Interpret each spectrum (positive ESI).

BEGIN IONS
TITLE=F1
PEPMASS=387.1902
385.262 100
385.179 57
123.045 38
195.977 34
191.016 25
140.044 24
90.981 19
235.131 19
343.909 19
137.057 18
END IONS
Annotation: Fragments with one fitting formula: 140.044 C5H6N3O2+. Elutes at 603 s.

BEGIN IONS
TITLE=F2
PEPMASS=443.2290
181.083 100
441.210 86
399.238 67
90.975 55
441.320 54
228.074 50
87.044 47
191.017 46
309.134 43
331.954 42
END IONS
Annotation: Mass differences fit CO2 to 399.238. Fragments with one fitting formula: 87.044 C4H7O2+. Elutes at 604 s.

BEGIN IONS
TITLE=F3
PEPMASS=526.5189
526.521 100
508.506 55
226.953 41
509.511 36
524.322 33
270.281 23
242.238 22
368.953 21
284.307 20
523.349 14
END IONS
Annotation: Tentative composition C33H68NO3+. Elutes at 577 s.

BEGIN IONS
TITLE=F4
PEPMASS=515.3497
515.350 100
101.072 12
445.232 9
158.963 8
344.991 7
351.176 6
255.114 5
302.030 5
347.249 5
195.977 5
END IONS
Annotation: Fragments with one fitting formula: 101.072 C4H9N2O+. Elutes at 603 s.

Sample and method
Sample origin: Homo sapiens
Acquired on: impact
Preparation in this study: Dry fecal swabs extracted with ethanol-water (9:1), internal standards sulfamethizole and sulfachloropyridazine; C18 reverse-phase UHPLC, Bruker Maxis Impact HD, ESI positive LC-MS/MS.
Run details: clinical group: healthy; method: C18 reverse phase, ESI positive, Maxis Impact HD; material: feces; time: day 24; extract: ethanol-water (9:1)
Project: Malawi Legume Study
Repository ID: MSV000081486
